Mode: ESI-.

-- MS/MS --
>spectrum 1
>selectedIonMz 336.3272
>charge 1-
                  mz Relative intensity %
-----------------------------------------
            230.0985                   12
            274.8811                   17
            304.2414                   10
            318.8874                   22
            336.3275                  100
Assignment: Ion formula probably C22H42NO-. RT = 1216 s Collision energy 40.

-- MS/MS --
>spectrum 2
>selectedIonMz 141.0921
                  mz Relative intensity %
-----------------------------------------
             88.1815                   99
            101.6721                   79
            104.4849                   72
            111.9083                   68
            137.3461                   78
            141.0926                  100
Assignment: Composition C8H13O2-; not identified further. May be an in-source fragment. Some main peaks are unassigned, so the spectrum may be mixed. The spectrum may be mixed. RT = 1210 s Collision energy 40.

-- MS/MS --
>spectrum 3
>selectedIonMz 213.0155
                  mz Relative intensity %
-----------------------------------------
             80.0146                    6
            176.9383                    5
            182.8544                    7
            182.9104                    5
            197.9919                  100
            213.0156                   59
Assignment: Likely formula C7H6N2O6 ([M-H]-, ion C7H5N2O6-). Likely class: Phenols. (p = 0.86) The spectrum may be mixed. RT = 1202 s Collision energy 40.
Peak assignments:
  80.0146 C4H2NO-
  213.0156 C7H5N2O6- precursor

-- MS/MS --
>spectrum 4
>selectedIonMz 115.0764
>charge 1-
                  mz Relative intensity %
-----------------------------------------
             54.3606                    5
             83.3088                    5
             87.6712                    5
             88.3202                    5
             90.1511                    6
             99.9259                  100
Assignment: Ion formula probably C6H11O2-. This scan alone may not settle the call. Some main peaks are unassigned, so the spectrum may be mixed. RT = 1197 s Collision energy 40.

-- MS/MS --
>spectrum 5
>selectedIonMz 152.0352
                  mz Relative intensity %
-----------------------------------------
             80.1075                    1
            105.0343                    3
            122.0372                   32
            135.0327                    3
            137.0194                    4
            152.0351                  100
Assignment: Likely formula C7H7NO3 ([M-H]-, ion C7H6NO3-). RT = 1213 s Collision energy 40.

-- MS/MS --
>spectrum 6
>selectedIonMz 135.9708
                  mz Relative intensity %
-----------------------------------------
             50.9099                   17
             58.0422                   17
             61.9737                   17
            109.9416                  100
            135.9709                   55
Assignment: Likely inorganic or metal-containing ion. (p = 0.65) The spectrum may be mixed. RT = 1213 s Collision energy 40.

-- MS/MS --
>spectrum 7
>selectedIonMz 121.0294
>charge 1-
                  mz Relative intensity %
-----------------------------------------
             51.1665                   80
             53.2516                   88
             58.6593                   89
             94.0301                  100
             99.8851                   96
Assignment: Composition C7H5O2-; not identified further. May be an in-source fragment. Some main peaks are unassigned, so the spectrum may be mixed. RT = 1206 s Collision energy 40.

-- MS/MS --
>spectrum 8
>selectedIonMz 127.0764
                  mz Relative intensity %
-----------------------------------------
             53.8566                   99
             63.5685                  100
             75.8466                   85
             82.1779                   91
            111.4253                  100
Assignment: Ion formula probably C7H11O2-. May be an in-source fragment. RT = 1196 s Collision energy 40.

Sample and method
Mass spectrometer: Thermo Q Exactive HF-X Orbitrap
Run details: method: negative ion data-dependent MS/MS; run type: pooled QC; material: Blood (serum); chromatography: HILIC; SeQuant ZIC- pHILIC (150 x 2.1mm,5um)
Study: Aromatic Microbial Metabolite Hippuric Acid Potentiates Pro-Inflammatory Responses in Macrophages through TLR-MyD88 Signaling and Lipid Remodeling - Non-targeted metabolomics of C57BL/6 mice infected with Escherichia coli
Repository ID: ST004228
